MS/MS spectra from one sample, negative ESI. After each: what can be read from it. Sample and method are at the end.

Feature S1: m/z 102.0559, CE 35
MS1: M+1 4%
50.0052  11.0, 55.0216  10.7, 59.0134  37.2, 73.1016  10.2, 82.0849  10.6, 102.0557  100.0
Best ion formula, uncertain: C4H8NO2-. Possibly formed in the source. RT = 6.1 min

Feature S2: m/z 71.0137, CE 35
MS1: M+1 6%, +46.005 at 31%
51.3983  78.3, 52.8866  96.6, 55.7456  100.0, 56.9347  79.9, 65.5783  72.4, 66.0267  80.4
The ion is C3H3O2-. Possibly formed in the source. Some main peaks are unassigned, so the spectrum may be mixed. RT = 6.1 min

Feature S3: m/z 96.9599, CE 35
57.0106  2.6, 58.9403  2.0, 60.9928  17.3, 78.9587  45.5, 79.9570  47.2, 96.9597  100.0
Reads as inorganic or metal-containing ion. A better scan would help confirm this. Confidence 0.78. The spectrum may be mixed. RT = 6.1 min

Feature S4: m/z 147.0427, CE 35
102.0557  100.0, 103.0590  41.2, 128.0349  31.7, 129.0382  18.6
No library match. No formula scored well. The spectrum may be mixed. RT = 6.1 min

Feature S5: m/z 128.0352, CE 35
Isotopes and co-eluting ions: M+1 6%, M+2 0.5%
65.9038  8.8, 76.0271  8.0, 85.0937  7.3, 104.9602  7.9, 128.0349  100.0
Best ion formula, uncertain: C5H6NO3-. RT = 6.1 min

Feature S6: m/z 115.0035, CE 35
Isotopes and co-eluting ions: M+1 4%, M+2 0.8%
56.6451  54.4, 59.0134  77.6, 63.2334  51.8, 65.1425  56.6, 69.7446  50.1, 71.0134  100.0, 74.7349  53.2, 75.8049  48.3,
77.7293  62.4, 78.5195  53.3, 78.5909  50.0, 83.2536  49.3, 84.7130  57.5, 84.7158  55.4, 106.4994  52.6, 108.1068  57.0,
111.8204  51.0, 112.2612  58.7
Likely formula C4H4O4 ([M-H]-, ion C4H3O4-). Some main peaks are unassigned, so the spectrum may be mixed. RT = 6.1 min

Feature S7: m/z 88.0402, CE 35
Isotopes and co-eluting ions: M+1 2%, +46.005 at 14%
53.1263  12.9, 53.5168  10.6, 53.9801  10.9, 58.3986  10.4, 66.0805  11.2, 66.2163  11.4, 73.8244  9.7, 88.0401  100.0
Best ion formula, uncertain: C3H6NO2-. Possibly formed in the source. RT = 6.1 min

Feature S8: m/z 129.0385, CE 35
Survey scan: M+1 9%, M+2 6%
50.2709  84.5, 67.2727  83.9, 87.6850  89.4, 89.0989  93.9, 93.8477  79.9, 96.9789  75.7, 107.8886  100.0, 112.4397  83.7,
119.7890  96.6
Best ion formula, uncertain: C5H6NO3-. The selected precursor is its M+1 isotope peak. RT = 6.1 min

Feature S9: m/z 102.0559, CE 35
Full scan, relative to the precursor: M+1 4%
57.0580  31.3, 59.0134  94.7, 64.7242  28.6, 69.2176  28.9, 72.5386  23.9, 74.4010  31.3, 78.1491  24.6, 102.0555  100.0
The ion is C4H8NO2-. A better scan would help confirm this. RT = 6.1 min

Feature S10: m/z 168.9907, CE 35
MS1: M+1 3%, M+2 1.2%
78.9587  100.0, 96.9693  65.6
[M-H]- of C3H7O6P; best candidate, uncertain: Glyceraldehyde 3-phosphate, O=CC(O)COP(=O)(O)O. Confidence 0.61. RT = 6.1 min.
Possible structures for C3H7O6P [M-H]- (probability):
- Glyceraldehyde 3-phosphate, O=CC(O)COP(=O)(O)O (0.61)
- none of these (0.39)
Peaks:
- m/z 96.9693 H2O4P- (loss of C3H4O2)
- m/z 78.9587 O3P- (loss of C3H6O3)

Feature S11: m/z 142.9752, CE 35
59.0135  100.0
Best ion formula, uncertain: C2H4ClO5-. This ion alone may not settle the call. Confidence 0.87. The spectrum may be mixed. RT = 6.2 min

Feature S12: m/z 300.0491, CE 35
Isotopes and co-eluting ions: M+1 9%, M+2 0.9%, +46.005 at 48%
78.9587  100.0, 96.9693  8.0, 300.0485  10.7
[M-H]- of C8H16NO9P; best candidate, uncertain: N-Acetyl-D-Glucosamine 6-Phosphate, CC(=O)NC1C(O)OC(COP(=O)(O)O)C(O)C1O. Likely class: Organooxygen compounds. Confidence 0.59. RT = 6.2 min.
Possible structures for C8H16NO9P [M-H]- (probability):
- N-Acetyl-D-Glucosamine 6-Phosphate, CC(=O)NC1C(O)OC(COP(=O)(O)O)C(O)C1O (0.59)
- CC(=O)NC(C=O)C(O)C(O)C(O)COP(=O)(O)O (0.07)
- none of these (0.34)
Peaks:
- m/z 300.0485 precursor
- m/z 96.9693 H2O4P-
- m/z 78.9587 O3P-

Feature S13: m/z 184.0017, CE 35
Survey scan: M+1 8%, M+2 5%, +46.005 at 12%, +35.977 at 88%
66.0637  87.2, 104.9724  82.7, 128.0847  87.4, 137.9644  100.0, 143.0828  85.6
Best ion formula, uncertain: C3H7NO6P-. Some main peaks are unassigned, so the spectrum may be mixed. RT = 6.2 min

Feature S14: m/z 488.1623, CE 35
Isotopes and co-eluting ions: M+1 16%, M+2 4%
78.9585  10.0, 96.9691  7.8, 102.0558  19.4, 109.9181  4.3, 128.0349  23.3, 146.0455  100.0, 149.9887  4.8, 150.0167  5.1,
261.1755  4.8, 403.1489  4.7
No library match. Candidate ion formulas, none certain: C20H31N3O7PS-, score 0.17. RT = 6.2 min

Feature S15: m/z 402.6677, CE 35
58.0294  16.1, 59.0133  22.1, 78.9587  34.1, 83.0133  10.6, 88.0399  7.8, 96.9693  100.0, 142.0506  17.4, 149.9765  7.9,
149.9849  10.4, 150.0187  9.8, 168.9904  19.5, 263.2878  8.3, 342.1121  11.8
Reads as multiply charged ion. This ion alone may not settle the call. Confidence 0.90. The spectrum may be mixed. RT = 6.2 min

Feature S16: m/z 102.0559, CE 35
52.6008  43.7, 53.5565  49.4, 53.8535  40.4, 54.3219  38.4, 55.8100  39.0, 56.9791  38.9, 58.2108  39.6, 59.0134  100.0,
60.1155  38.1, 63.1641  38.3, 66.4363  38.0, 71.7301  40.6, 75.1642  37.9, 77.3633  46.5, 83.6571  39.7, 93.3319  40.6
The ion is C4H8NO2-. A better scan would help confirm this. Some main peaks are unassigned, so the spectrum may be mixed. RT = 6.2 min

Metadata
Sample origin: Vibrio cholerae
Mass spectrometer: Thermo Fusion Orbitrap
Material: bacterial cells
Strain: N16961 background
Method: hilic neg
Study: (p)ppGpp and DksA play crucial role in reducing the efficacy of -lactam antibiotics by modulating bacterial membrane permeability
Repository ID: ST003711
